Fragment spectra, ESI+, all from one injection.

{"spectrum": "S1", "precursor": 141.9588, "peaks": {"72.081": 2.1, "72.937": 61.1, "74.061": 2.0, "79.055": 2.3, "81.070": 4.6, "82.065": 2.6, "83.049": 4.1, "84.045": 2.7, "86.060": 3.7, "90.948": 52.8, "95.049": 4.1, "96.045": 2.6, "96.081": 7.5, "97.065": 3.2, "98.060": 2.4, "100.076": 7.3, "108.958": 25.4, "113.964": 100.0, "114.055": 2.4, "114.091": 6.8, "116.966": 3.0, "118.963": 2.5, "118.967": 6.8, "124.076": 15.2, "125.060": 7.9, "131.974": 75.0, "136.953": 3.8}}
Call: Reads as inorganic or metal-containing ion. Retention 0.7 min.

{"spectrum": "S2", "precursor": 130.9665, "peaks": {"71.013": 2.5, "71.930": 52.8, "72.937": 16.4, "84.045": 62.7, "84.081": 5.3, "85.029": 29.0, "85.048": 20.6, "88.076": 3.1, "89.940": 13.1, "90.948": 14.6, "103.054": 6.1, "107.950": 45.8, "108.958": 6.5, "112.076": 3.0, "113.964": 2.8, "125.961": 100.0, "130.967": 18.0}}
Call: Likely iron adduct ion: FeC2H5NO2+. Retention 0.7 min.

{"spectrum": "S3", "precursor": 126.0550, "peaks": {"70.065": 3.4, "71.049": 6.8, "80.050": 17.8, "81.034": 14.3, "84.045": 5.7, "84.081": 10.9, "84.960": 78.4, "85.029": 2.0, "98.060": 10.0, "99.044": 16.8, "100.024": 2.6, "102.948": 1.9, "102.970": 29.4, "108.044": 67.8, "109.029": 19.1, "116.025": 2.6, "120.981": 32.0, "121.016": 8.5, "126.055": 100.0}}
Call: Composition C6H8NO2+; not identified further. Retention 0.8 min.

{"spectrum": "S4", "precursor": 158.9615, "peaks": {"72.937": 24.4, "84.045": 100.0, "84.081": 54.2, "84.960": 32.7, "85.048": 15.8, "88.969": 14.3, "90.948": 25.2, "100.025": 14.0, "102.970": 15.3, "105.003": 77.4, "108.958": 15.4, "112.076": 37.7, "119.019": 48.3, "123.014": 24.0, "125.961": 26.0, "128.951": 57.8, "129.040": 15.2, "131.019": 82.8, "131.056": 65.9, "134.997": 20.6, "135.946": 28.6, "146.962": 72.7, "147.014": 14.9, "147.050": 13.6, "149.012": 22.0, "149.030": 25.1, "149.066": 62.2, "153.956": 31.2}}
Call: Reads as inorganic or metal-containing ion. A better scan would help confirm this. Retention 0.8 min.

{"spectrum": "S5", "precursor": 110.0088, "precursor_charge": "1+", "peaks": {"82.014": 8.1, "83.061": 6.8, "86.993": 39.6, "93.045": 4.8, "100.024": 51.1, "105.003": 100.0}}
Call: Likely magnesium adduct ion: MgC3H4NO2+. Retention 0.9 min.

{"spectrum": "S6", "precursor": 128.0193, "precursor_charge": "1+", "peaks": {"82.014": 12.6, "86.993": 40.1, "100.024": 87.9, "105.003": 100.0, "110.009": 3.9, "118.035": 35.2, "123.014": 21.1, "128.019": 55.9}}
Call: Likely magnesium adduct ion: MgC3H6NO3+. Retention 0.9 min.

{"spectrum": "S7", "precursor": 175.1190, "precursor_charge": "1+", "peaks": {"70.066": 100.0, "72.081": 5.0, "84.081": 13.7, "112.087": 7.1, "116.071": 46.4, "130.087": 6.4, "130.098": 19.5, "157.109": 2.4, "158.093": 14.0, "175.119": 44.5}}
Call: Likely Arginine, NC(N)=NCCCC(N)C(=O)O (C6H14N4O2, [M+H]+). Class: Carboxylic acids and derivatives. Retention 1.0 min.
Assigned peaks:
- 175.119 precursor
- 158.093 C6H12N3O2+
- 130.098 C5H12N3O+
- 116.071 C5H10NO2+
- 112.087 C5H10N3+
- 84.081 C5H10N+
- 72.081 C4H10N+
- 70.066 C4H8N+
Chance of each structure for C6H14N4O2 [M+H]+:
- Arginine, NC(N)=NCCCC(N)C(=O)O (0.84)
- other (0.16)

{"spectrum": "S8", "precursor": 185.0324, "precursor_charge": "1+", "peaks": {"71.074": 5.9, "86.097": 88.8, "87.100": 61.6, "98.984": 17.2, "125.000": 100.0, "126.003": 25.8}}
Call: Ion formula probably C5H10KN2O3+. Another ion of the same compound would help confirm this. Retention 1.1 min.

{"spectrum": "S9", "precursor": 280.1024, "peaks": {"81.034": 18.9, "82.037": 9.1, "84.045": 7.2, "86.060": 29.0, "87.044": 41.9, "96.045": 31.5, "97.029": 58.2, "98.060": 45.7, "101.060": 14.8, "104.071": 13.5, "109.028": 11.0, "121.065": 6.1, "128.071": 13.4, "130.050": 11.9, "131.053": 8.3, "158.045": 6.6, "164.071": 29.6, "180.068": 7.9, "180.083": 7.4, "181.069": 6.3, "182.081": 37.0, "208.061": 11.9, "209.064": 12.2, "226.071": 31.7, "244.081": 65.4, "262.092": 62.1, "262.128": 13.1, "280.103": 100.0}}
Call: Ion C10H18NO8+, likely [M+H]+ of C10H17NO8; structure open. Retention 1.2 min.
Assigned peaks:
- 280.103 precursor
- 262.092 C10H16NO7+
- 244.081 C10H14NO6+
- 226.071 C10H12NO5+
- 208.061 C10H10NO4+
- 182.081 C9H12NO3+
- 164.071 C9H10NO2+
- 158.045 C6H8NO4+
- 130.050 C5H8NO3+
- 128.071 C6H10NO2+
- 121.065 C8H9O+
- 109.028 C6H5O2+
- 104.071 C4H10NO2+
- 101.060 C5H9O2+
- 98.060 C5H8NO+
- 97.029 C5H5O2+
- 96.045 C5H6NO+
- 87.044 C4H7O2+
- 86.060 C4H8NO+
- 84.045 C4H6NO+
- 81.034 C5H5O+
Chance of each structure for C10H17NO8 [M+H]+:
- O=C(O)CCCNC(=O)C1OC(O)C(O)C(O)C1O (in silico) (0.12)
- other (0.88)

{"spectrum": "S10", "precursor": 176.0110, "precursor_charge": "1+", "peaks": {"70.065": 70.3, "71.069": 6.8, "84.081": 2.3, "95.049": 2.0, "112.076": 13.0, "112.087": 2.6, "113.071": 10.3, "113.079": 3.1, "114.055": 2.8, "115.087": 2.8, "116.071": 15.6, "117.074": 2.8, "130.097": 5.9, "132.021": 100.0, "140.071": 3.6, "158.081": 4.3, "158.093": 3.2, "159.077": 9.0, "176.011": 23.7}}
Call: Ion formula probably C7H7KNO2+. Another ion of the same compound would help confirm this. Retention 1.2 min.

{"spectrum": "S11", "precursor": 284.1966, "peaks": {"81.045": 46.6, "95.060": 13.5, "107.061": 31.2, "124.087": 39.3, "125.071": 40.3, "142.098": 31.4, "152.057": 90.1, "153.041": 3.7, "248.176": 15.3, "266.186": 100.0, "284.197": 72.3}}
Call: Ion C14H26N3O3+, likely [M+H]+ of C14H25N3O3; structure open. A better scan would help confirm this. Retention 1.2 min.
Assigned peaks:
- 284.197 precursor
- 266.186 C14H24N3O2+
- 248.176 C14H22N3O+
- 142.098 C6H12N3O+
- 125.071 C6H9N2O+
- 124.087 C6H10N3+
- 107.061 C6H7N2+
- 95.060 C5H7N2+
- 81.045 C4H5N2+

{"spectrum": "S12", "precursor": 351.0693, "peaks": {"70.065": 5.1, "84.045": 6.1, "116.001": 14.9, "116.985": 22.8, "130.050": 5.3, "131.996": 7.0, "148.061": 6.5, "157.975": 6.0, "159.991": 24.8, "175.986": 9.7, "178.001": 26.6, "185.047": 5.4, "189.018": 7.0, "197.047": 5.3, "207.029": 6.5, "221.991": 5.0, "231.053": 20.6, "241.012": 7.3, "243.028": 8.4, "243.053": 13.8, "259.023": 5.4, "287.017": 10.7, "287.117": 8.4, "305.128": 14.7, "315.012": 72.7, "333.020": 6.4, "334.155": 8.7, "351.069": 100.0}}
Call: Low-mass fragments fit 130.050 C5H8NO3+, 84.045 C4H6NO+, 70.065 C4H8N+. Retention 1.3 min.

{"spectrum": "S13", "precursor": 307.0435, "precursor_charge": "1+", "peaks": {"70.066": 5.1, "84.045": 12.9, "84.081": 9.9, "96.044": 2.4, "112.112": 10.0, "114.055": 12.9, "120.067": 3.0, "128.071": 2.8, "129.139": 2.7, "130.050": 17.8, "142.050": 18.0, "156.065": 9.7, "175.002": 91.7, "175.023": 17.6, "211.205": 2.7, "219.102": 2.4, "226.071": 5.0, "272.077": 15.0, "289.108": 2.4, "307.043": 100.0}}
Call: Formula candidates: C8H12N4O7P+ (score 0.15, explains 70%). Losses from the precursor: C5H8O4 to 175.002. Low-mass fragments fit 142.050 C6H8NO3+, 130.050 C5H8NO3+, 114.055 C5H8NO2+, 84.081 C5H10N+, 84.045 C4H6NO+, 70.066 C4H8N+. Retention 1.4 min.

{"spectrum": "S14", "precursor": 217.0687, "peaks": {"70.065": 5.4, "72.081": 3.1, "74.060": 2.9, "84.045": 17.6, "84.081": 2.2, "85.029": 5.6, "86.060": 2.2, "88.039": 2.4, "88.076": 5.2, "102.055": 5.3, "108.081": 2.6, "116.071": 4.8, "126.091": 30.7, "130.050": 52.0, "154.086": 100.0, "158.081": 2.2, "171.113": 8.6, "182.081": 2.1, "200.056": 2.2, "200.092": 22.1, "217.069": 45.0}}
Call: Composition C7H14NaO6+; not identified further. A better scan would help confirm this. Much of the strong signal is not assigned to this ion. Retention 1.4 min.

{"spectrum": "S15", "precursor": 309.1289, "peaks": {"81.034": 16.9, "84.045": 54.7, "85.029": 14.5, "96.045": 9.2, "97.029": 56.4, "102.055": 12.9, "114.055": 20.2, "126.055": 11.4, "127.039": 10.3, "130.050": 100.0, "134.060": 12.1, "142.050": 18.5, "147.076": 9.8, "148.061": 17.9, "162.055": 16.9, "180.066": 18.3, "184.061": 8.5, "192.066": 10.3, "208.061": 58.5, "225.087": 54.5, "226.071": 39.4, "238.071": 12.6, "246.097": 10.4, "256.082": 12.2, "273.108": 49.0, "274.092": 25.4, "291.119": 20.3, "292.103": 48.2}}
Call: Tentatively NC(=O)CCC(NCC(=O)C(O)C(O)C(O)CO)C(=O)O (C11H20N2O8, [M+H]+). Class: Carboxylic acids and derivatives. Retention 1.4 min.
Assigned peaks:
- 292.103 C11H18NO8+
- 291.119 C11H19N2O7+
- 274.092 C11H16NO7+
- 273.108 C11H17N2O6+
- 256.082 C11H14NO6+
- 246.097 C10H16NO6+
- 238.071 C11H12NO5+
- 226.071 C10H12NO5+
- 225.087 C10H13N2O4+
- 208.061 C10H10NO4+
- 192.066 C10H10NO3+
- 184.061 C8H10NO4+
- 180.066 C9H10NO3+
- 162.055 C9H8NO2+
- 148.061 C5H10NO4+
- 147.076 C5H11N2O3+
- 142.050 C6H8NO3+
- 134.060 C8H8NO+
- 130.050 C5H8NO3+
- 127.039 C6H7O3+
- 126.055 C6H8NO2+
- 114.055 C5H8NO2+
- 102.055 C4H8NO2+
- 97.029 C5H5O2+
- 96.045 C5H6NO+
- 85.029 C4H5O2+
- 84.045 C4H6NO+
- 81.034 C5H5O+
Chance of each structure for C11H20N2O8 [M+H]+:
- NC(=O)CCC(NCC(=O)C(O)C(O)C(O)CO)C(=O)O (0.54)
- other (0.46)

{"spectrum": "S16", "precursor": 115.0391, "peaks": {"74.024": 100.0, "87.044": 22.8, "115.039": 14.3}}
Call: Composition C5H7O3+; not identified further. A better scan would help confirm this. Much of the strong signal is not assigned to this ion. Retention 1.4 min.

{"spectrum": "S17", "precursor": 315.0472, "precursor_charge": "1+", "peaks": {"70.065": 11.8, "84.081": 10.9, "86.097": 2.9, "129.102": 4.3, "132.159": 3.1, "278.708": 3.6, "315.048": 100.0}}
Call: Formula candidates: C12H15N2O4S2+ (score 0.57, explains 74%). If right, neutral C12H14N2O4S2, [M+H]+. Under C12H15N2O4S2+: main product ions: 84.081 C5H10N+, 70.065 C4H8N+. Retention 1.5 min.

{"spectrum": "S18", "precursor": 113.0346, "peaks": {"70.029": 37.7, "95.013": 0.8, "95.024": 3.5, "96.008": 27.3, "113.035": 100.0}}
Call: Likely Uracil, O=c1cc[nH]c(=O)[nH]1 (C4H4N2O2, [M+H]+). Class: Diazines. Retention 1.7 min.
Assigned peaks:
- 113.035 precursor
- 96.008 C4H2NO2+
- 95.024 C4H3N2O+
- 70.029 C3H4NO+
Chance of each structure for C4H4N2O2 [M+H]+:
- Uracil, O=c1cc[nH]c(=O)[nH]1 (0.80)
- other (0.20)

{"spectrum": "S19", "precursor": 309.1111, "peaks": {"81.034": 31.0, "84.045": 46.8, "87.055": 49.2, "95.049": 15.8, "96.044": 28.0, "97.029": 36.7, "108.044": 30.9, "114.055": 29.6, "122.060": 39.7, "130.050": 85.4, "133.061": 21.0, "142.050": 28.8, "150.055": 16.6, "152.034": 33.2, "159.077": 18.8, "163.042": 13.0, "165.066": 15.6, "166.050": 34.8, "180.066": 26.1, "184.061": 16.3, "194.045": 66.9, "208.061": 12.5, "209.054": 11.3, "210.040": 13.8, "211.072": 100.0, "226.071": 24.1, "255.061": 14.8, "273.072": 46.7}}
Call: Formula candidates: C11H21N2O6S+ (score 0.14, explains 94%). Low-mass fragments fit 159.077 C6H11N2O3+, 142.050 C6H8NO3+, 130.050 C5H8NO3+, 122.060 C7H8NO+, 114.055 C5H8NO2+, 108.044 C6H6NO+, 97.029 C5H5O2+, 96.044 C5H6NO+, 95.049 C6H7O+, 87.055 C3H7N2O+, 84.045 C4H6NO+, 81.034 C5H5O+. Commonly read as 84.045 (glutamate or glutamine fragment), though other structures fit. Retention 1.9 min.

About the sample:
Organism or sample type: Solanum lycopersicum
Instrument: Q Exactive
Material: Endocarp
Method: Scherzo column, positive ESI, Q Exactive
Extract: methanol-water (1:1)
Dataset: Tomato Endophyte Positive Mode
